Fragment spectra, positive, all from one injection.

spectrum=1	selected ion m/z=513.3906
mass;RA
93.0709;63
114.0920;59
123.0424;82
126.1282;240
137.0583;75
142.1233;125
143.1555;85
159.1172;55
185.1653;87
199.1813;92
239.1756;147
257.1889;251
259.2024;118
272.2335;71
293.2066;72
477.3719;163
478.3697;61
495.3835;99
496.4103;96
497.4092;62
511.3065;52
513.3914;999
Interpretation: Fragments with one fitting formula: 159.1172 C12H15+, 142.1233 C8H16NO+, 126.1282 C8H16N+, 114.0920 C6H12NO+. Formula: undetermined. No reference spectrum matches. Elutes at 4.5 min.

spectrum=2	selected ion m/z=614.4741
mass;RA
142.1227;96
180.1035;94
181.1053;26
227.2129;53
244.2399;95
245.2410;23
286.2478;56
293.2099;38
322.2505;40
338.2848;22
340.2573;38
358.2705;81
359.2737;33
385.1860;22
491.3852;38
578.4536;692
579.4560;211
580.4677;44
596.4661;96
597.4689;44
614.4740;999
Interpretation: Tentative composition C33H64N3O7+. (p = 0.55). Elutes at 4.6 min.
Annotated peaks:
  614.4740 = C33H64N3O7+ (precursor)
  596.4661 = C33H62N3O6+ loss of H2O
  578.4536 = C33H60N3O5+ loss of 2 H2O
  358.2705 = C18H36N3O4+
  286.2478 = C15H32N3O2+
  227.2129 = C13H27N2O+
  142.1227 = C8H16NO+

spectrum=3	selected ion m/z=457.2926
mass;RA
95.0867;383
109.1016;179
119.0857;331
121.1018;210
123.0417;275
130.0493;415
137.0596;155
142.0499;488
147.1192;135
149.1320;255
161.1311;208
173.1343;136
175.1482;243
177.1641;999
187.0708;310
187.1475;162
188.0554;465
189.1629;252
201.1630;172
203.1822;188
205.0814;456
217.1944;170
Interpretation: Fragments with one fitting formula: 149.1320 C11H17+, 142.0499 C6H8NO3+, 130.0493 C5H8NO3+, 121.1018 C9H13+, 119.0857 C9H11+, 109.1016 C8H13+. Formula: undetermined. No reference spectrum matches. Elutes at 5.5 min.

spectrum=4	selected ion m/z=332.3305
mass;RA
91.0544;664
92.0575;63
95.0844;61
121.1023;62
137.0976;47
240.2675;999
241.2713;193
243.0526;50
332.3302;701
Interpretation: Tentative composition C23H42N+. This scan alone may not settle the call. Elutes at 6.8 min.

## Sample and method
Organism or sample type: Ceratotherium simum simum
Mass spectrometer: maXis
Study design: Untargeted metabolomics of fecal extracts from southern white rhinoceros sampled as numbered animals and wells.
Material: feces
Method: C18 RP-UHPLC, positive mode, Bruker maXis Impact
Extract: methanol
Data set: SD Zoo - TheWilds - Maxis
